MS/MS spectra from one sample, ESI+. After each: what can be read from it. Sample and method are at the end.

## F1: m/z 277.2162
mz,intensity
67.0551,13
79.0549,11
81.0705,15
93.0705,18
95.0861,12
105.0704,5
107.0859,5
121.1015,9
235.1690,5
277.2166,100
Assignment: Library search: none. No formula scored well. Small ions: 121.1015 C9H13+, 107.0859 C8H11+, 105.0704 C8H9+, 95.0861 C7H11+, 93.0705 C7H9+, 81.0705 C6H9+. Retention time: 4.9 min.

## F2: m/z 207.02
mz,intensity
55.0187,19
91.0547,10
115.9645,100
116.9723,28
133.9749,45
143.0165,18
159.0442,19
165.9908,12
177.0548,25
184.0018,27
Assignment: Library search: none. No formula scored well. Small ions: 91.0547 C7H7+. Retention time: 5.9 min.

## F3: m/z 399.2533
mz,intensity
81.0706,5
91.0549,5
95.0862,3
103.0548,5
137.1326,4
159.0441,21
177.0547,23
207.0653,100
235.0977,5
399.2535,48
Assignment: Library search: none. No formula scored well. Small ions: 103.0548 C8H7+. Retention time: 5.9 min.

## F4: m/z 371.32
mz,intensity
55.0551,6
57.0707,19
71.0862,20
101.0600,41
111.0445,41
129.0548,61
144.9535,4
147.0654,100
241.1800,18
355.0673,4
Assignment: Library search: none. No formula scored well. Small ions: 147.0654 C6H11O4+, 129.0548 C6H9O3+, 111.0445 C6H7O2+, 101.0600 C5H9O2+. Retention time: 6.8 min.

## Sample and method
Sample origin: Penicillium brevicompactum
Instrument: Q Exactive Plus
Preparation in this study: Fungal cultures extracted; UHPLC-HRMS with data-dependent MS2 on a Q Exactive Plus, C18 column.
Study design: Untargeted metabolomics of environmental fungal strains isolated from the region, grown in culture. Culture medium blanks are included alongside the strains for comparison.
Method: UHPLC-HRMS ddMS2 C18 Q Exactive Plus
Study: environmental fungi dataset 01
